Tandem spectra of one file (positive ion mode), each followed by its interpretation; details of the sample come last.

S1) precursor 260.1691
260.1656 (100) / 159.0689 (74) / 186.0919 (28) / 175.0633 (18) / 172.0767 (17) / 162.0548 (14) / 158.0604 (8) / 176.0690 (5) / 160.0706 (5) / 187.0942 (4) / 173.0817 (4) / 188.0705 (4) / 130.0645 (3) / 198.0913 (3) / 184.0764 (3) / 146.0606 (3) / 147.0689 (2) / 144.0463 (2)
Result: Likely calcium adduct ion: CaC15H26N+. Confidence 0.70. Elutes at 3.9 min.

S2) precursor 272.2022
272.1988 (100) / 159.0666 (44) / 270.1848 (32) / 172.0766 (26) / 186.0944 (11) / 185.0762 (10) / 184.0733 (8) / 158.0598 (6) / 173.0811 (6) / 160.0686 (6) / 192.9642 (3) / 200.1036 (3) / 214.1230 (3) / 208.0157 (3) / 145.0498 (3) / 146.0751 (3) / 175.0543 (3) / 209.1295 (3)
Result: Fragments: 214.1230 C14H16NO+, 172.0766 C11H10NO+, 158.0598 C10H8NO+. Tentatively 2-Nonylquinolin-4(1h)-One, CCCCCCCCCc1cc(=O)c2ccccc2[nH]1 (C18H25NO, [M+H]+). Confidence 0.64. Elutes at 3.9 min.
Ranked candidates for C18H25NO [M+H]+: 0.64 2-Nonylquinolin-4(1h)-One, CCCCCCCCCc1cc(=O)c2ccccc2[nH]1; 0.04 3-methyl-2-octyl-1H-quinolin-4-one, CCCCCCCCc1[nH]c2ccccc2c(=O)c1C; 0.32 something else

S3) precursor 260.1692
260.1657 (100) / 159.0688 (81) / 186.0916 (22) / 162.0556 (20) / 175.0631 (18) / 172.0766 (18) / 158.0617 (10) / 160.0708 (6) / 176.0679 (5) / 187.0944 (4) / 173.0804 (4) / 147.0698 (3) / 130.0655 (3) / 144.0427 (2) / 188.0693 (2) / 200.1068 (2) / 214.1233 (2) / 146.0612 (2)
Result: Likely calcium adduct ion: CaC15H26N+. Confidence 0.70. Elutes at 4.0 min.

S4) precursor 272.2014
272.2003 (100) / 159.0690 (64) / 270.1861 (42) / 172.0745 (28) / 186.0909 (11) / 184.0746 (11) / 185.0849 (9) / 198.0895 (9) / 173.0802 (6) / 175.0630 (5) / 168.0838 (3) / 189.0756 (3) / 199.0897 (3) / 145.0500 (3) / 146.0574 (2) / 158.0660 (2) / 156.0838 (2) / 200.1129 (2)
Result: Assigned ions: 186.0909 C12H12NO+, 172.0745 C11H10NO+. Tentatively 2-Nonylquinolin-4(1h)-One, CCCCCCCCCc1cc(=O)c2ccccc2[nH]1 (C18H25NO, [M+H]+). Likely class: Quinolines and derivatives. Confidence 0.63. Elutes at 4.0 min.
Ranked candidates for C18H25NO [M+H]+: 0.63 2-Nonylquinolin-4(1h)-One, CCCCCCCCCc1cc(=O)c2ccccc2[nH]1; 0.04 3-methyl-2-octyl-1H-quinolin-4-one, CCCCCCCCc1[nH]c2ccccc2c(=O)c1C; 0.33 something else

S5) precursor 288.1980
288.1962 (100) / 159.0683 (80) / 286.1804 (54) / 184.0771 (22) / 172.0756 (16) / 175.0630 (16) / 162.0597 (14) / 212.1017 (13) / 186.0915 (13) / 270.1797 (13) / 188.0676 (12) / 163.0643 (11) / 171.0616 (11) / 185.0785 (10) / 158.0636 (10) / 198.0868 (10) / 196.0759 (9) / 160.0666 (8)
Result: Peaks explained: 186.0915 C12H12NO+, 172.0756 C11H10NO+. Composition C18H26NO2+; not identified further. Elutes at 4.0 min.

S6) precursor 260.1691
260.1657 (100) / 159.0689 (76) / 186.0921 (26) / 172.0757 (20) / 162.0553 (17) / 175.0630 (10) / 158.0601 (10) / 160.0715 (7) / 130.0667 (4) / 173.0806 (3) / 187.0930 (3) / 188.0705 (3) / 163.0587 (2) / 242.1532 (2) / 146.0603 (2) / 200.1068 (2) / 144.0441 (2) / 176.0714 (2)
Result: Likely calcium adduct ion: CaC15H26N+. Confidence 0.70. Elutes at 4.0 min.

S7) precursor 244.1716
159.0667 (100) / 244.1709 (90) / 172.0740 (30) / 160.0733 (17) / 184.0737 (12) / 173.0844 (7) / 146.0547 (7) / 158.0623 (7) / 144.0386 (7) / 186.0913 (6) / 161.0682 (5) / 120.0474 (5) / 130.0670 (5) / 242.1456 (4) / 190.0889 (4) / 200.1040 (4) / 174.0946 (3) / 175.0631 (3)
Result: [M+H]+ of C16H21NO, probably HHQ, CCCCCCCc1cc(=O)c2ccccc2[nH]1. This scan alone may not settle the call. Confidence 0.78. Elutes at 4.0 min.
Ranked candidates for C16H21NO [M+H]+: 0.78 HHQ, CCCCCCCc1cc(=O)c2ccccc2[nH]1; 0.22 something else

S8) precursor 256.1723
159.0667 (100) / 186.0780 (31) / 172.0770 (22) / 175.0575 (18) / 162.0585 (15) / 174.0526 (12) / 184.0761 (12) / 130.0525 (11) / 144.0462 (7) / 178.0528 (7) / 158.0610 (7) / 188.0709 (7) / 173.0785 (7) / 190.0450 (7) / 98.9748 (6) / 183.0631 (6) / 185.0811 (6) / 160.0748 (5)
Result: Best ion formula, uncertain: C17H22NO+. This scan alone may not settle the call. Confidence 0.77. Elutes at 4.0 min.

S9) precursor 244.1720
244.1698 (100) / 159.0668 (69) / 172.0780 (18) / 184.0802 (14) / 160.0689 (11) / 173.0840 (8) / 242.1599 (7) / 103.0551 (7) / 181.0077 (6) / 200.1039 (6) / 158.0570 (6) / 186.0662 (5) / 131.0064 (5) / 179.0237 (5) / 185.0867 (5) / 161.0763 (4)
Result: Best ion formula, uncertain: C16H22NO+. This scan alone may not settle the call. Confidence 0.68. Elutes at 4.1 min.

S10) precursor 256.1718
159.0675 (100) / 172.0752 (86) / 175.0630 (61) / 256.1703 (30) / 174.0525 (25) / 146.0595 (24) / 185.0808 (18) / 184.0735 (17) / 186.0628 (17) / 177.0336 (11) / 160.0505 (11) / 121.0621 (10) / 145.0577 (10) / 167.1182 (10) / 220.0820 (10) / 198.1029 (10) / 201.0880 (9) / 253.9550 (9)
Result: Best ion formula, uncertain: C17H22NO+. May be an in-source fragment. Confidence 0.78. Elutes at 4.1 min.

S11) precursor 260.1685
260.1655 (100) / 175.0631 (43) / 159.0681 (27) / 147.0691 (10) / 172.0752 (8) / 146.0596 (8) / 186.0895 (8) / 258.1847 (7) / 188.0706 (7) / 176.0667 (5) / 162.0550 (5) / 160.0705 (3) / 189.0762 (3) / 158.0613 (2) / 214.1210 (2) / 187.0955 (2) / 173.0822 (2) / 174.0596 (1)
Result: Likely calcium adduct ion: CaC15H26N+. Confidence 0.70. Elutes at 4.1 min.

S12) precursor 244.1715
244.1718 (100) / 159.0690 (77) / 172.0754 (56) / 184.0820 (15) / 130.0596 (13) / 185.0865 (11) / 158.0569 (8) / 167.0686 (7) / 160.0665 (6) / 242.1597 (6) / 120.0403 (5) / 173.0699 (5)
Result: Best ion formula, uncertain: C16H22NO+. This scan alone may not settle the call. Confidence 0.73. Elutes at 4.1 min.
Ranked candidates for C16H21NO [M+H]+: 0.09 HHQ, CCCCCCCc1cc(=O)c2ccccc2[nH]1; 0.03 2-hexyl-3-methyl-1H-quinolin-4-one, CCCCCCc1[nH]c2ccccc2c(=O)c1C (in silico); 0.03 2-(5-methylhexyl)-1H-quinolin-4-one, CC(C)CCCCc1cc(=O)c2ccccc2[nH]1; 0.85 something else

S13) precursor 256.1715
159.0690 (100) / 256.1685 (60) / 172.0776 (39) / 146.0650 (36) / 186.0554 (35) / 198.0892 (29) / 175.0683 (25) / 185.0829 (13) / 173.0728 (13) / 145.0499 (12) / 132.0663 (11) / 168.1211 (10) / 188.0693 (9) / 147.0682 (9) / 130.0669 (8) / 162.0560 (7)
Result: Best ion formula, uncertain: C17H22NO+. May be an in-source fragment. Confidence 0.81. Elutes at 4.1 min.

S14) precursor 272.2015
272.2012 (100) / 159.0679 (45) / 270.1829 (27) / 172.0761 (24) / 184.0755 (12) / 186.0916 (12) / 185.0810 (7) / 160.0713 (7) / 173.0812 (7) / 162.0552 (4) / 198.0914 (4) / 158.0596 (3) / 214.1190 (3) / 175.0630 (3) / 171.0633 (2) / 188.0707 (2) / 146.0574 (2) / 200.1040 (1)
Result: C18H26NO+; most likely C18H25NO as [M+H]+. No structure assigned. This scan alone may not settle the call. Confidence 0.88. Elutes at 4.2 min.
Ranked candidates for C18H25NO [M+H]+: 0.38 2-Nonylquinolin-4(1h)-One, CCCCCCCCCc1cc(=O)c2ccccc2[nH]1; 0.11 3-methyl-2-octyl-1H-quinolin-4-one, CCCCCCCCc1[nH]c2ccccc2c(=O)c1C; 0.51 something else

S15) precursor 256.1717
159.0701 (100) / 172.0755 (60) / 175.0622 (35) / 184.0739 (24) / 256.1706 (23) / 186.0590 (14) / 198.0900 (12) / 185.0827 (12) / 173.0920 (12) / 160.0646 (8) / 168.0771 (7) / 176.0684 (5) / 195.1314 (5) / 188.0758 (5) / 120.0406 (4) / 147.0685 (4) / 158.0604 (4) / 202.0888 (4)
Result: Best ion formula, uncertain: C17H22NO+. May be an in-source fragment. Some main peaks are unassigned, so the spectrum may be mixed. Elutes at 4.2 min.

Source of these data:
Species: Pseudomonas aeruginosa
Acquired on: microTOF LC
Preparation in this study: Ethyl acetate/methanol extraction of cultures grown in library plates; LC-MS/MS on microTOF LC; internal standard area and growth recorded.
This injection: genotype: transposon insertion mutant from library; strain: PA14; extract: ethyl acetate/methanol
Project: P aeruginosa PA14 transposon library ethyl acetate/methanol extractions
